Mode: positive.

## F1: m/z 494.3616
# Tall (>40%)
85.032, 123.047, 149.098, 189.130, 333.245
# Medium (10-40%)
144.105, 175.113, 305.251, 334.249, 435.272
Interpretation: No formula scored well. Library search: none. Elutes at 5.6 min.

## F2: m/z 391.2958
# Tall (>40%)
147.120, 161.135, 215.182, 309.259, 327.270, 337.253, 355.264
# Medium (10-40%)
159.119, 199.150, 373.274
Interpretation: No formula scored well. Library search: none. Elutes at 5.7 min.

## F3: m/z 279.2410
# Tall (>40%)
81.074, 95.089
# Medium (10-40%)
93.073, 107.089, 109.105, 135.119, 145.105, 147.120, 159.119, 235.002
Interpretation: No formula scored well. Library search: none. Elutes at 5.8 min.

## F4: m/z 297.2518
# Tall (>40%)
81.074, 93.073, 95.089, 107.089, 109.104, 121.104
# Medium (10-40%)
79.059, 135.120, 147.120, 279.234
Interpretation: No formula scored well. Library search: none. Elutes at 5.8 min.

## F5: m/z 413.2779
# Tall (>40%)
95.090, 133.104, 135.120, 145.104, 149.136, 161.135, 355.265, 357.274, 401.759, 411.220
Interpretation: No formula scored well. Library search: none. Elutes at 5.9 min.

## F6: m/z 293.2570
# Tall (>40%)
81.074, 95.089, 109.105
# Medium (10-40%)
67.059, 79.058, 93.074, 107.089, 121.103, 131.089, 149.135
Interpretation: No formula scored well. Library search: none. Elutes at 5.9 min.

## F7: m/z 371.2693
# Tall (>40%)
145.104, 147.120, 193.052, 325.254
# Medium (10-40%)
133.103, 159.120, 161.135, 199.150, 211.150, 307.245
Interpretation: No formula scored well. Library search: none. Elutes at 5.9 min.

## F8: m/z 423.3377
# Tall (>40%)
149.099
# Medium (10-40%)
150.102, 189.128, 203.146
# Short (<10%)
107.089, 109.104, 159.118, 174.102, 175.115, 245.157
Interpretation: By mass alone: 159.118 C12H15+. No formula scored well. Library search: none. Elutes at 6.5 min.

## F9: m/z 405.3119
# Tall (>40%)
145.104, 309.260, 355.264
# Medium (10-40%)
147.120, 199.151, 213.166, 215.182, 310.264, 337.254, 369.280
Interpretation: Tentative composition C27H42NaO+. This ion alone may not settle the call. Elutes at 6.7 min.

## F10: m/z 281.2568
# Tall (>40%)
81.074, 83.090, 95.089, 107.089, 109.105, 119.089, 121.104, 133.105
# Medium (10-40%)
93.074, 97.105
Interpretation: No formula scored well. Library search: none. Elutes at 6.8 min.

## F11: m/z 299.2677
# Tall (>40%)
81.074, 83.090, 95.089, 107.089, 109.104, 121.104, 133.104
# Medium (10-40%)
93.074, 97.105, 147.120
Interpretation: No formula scored well. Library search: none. Elutes at 6.8 min.

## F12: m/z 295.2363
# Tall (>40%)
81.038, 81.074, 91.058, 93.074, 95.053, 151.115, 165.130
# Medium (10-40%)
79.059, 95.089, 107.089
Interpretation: No formula scored well. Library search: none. Elutes at 6.9 min.

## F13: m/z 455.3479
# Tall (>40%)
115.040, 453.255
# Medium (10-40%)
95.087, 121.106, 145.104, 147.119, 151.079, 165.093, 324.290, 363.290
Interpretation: By mass alone: 147.119 C11H15+, 115.040 C5H7O3+, 95.087 C7H11+. No formula scored well. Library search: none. Elutes at 7.3 min.

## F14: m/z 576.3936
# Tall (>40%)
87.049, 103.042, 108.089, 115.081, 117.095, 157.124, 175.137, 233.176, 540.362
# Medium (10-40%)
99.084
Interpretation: By mass alone: 157.124 C9H17O2+. No formula scored well. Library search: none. Elutes at 7.6 min.

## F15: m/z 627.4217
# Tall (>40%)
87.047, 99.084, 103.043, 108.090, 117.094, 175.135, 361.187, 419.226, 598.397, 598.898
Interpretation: No formula scored well. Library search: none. Elutes at 7.8 min.

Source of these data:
Species: Mus musculus
Instrument: impact
Sample: treatment: uninfected control; latitude and longitude as deposited: 32.84 N, 117.26 W; extract: 50% methanol; method: LC-MS C18 positive ESI, maXis Impact; time: day 14 post-infection; material: feces; health: healthy; infection phase: post
